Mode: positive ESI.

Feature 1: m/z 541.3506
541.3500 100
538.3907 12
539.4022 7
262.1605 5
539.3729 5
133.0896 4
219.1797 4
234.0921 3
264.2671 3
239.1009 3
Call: No annotation. RT = 11.3 min

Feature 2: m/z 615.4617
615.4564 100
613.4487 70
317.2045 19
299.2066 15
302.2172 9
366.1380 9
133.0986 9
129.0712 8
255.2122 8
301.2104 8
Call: Best ion formula, uncertain: C36H64NaO6+. This scan alone may not settle the call. RT = 11.3 min

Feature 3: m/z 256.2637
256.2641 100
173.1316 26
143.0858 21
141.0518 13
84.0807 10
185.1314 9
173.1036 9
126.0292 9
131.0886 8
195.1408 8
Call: Best ion formula, uncertain: C16H34NO+. May be an in-source fragment. RT = 11.3 min

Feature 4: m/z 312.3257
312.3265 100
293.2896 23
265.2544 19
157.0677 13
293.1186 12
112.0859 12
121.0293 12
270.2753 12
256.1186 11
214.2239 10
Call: Best ion formula, uncertain: C20H42NO+. This scan alone may not settle the call. Some main peaks are unassigned, so the spectrum may be mixed. RT = 11.3 min

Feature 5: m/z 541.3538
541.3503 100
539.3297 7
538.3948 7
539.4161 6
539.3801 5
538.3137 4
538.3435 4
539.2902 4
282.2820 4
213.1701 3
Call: No annotation. RT = 11.3 min

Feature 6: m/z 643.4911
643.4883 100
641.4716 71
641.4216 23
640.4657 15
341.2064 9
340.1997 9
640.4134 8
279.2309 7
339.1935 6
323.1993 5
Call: Best ion formula, uncertain: C38H68NaO6+. This scan alone may not settle the call. RT = 11.3 min

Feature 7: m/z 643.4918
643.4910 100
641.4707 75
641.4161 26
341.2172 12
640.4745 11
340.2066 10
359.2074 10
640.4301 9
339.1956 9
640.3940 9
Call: Best ion formula, uncertain: C38H68NaO6+. This scan alone may not settle the call. RT = 11.4 min

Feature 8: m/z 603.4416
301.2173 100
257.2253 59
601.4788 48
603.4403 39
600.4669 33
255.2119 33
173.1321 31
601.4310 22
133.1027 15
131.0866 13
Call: Best ion formula, uncertain: C40H59O4+. RT = 11.4 min.
Fragment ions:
- 173.1321 = C13H17+
- 255.2119 = C19H27+
- 257.2253 = C19H29+
- 301.2173 = C20H29O2+
- 603.4403 = C40H59O4+ precursor

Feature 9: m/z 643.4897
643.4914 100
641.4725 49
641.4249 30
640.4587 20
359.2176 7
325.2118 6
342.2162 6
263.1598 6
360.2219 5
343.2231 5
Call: Best ion formula, uncertain: C38H68NaO6+. RT = 11.4 min

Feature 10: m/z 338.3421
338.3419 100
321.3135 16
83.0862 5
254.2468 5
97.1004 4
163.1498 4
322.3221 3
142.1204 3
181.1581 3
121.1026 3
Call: Tentatively the lipid FA 22:1 amide (C22H43NO, [M+H]+). RT = 11.4 min.
Fragment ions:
- 83.0862 = C6H11+
- 97.1004 = C7H13+
- 181.1581 = C12H21O+
- 254.2468 = C16H32NO+ (loss of C6H12)
- 321.3135 = C22H41O+ (loss of NH3)
- 338.3419 = C22H44NO+ precursor

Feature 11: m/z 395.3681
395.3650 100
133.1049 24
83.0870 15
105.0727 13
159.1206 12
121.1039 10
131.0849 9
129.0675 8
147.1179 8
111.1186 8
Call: Best ion formula, uncertain: C29H47+. This scan alone may not settle the call. RT = 11.4 min

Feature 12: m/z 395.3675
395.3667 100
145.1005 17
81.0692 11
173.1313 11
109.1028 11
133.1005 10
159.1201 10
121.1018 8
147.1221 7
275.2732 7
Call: Best ion formula, uncertain: C29H47+. RT = 11.4 min

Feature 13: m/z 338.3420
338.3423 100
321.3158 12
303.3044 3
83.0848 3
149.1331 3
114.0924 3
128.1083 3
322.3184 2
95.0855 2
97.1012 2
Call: Tentatively the lipid FA 22:1 amide (C22H43NO, [M+H]+). RT = 11.4 min.
Fragment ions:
- 83.0848 = C6H11+
- 95.0855 = C7H11+
- 97.1012 = C7H13+
- 114.0924 = C6H12NO+
- 149.1331 = C11H17+
- 303.3044 = C22H39+ (loss of H2O + NH3)
- 321.3158 = C22H41O+ (loss of NH3)
- 338.3423 = C22H44NO+ precursor

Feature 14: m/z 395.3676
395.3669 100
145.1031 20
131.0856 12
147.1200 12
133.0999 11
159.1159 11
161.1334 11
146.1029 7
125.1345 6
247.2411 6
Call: Best ion formula, uncertain: C29H47+. RT = 11.4 min

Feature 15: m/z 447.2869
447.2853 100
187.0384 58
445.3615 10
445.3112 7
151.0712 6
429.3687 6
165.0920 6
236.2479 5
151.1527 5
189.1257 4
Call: By mass alone: 165.0920 C10H13O2+. RT = 11.5 min

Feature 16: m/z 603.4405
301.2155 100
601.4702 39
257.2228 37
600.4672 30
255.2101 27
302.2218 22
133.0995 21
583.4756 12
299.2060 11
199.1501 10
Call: Best ion formula, uncertain: C40H59O4+. RT = 11.5 min

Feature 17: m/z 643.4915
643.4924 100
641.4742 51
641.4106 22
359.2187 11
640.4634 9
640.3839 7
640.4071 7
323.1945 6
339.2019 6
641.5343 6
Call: Best ion formula, uncertain: C38H68NaO6+. This scan alone may not settle the call. RT = 11.5 min

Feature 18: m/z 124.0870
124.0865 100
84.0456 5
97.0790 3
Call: Ion formula C6H10N3+; adduct and structure open. This scan alone may not settle the call. RT = 11.5 min

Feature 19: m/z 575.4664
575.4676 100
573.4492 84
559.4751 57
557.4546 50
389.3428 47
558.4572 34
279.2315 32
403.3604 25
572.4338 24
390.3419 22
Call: Best ion formula, uncertain: C36H63O5+. RT = 11.5 min

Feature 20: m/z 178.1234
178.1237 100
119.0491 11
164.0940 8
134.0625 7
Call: Ion formula C11H16NO+; adduct and structure open. This scan alone may not settle the call. RT = 11.5 min

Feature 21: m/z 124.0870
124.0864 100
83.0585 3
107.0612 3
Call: Ion formula C6H10N3+; adduct and structure open. This scan alone may not settle the call. RT = 11.5 min

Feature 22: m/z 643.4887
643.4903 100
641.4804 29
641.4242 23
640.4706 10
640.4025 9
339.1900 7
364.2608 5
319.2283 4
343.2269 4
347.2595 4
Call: Best ion formula, uncertain: C38H68NaO6+. This scan alone may not settle the call. RT = 11.5 min

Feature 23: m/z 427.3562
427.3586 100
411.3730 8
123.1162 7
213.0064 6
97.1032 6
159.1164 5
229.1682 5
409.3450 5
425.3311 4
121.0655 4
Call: Best ion formula, uncertain: C29H47O2+. RT = 11.5 min

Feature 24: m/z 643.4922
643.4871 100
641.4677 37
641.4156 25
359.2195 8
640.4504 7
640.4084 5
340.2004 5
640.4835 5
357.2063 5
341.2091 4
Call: Best ion formula, uncertain: C38H68NaO6+. This scan alone may not settle the call. RT = 11.5 min

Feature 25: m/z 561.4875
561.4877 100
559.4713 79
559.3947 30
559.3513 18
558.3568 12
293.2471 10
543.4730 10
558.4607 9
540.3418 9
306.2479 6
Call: Best ion formula, uncertain: C36H65O4+. RT = 11.5 min

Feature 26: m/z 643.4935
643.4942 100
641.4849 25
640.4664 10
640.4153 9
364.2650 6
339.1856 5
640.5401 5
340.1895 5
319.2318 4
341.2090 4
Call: Best ion formula, uncertain: C38H68NaO6+. This scan alone may not settle the call. RT = 11.5 min

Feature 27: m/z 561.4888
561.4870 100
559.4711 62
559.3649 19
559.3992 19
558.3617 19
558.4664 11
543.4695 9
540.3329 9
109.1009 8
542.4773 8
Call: Best ion formula, uncertain: C36H65O4+. RT = 11.5 min

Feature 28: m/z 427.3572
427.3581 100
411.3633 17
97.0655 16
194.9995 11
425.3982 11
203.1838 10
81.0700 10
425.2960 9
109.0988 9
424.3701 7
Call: Ion formula C29H47O2+; adduct and structure open. RT = 11.5 min

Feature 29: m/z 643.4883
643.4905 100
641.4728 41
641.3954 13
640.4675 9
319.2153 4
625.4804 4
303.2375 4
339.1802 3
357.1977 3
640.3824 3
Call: Best ion formula, uncertain: C38H68NaO6+. This scan alone may not settle the call. RT = 11.6 min

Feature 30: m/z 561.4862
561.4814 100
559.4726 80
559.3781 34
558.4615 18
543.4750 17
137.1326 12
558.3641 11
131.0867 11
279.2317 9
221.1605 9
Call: Precursor loses H2O to 543.4750. By mass alone: 137.1326 C10H17+. RT = 11.6 min

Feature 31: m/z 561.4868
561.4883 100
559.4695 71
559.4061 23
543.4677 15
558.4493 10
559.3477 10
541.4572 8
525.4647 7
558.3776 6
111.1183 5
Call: Best ion formula, uncertain: C36H65O4+. This scan alone may not settle the call. RT = 11.6 min

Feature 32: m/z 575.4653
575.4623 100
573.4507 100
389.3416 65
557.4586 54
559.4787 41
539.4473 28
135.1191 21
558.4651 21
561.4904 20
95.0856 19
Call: Formula candidates: C36H63O5+ (score 0.95, explains 53%). Top candidate: [M+H]+ of C36H62O5. Under C36H63O5+: fragments: 557.4586 C36H61O4+, 539.4473 C36H59O3+, 389.3416 C26H45O2+, 95.0856 C7H11+. RT = 11.6 min

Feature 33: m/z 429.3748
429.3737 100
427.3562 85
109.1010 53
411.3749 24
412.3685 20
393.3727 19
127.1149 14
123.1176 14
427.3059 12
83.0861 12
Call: Ion formula C29H49O2+; adduct and structure open. This scan alone may not settle the call. RT = 11.6 min

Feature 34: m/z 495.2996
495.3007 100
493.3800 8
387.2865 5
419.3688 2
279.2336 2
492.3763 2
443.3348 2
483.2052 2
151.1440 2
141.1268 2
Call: Ion formula C29H45NaO3P+; adduct and structure open. This ion alone may not settle the call. RT = 11.6 min

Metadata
Sample origin: Mus musculus
Instrument: maXis
Study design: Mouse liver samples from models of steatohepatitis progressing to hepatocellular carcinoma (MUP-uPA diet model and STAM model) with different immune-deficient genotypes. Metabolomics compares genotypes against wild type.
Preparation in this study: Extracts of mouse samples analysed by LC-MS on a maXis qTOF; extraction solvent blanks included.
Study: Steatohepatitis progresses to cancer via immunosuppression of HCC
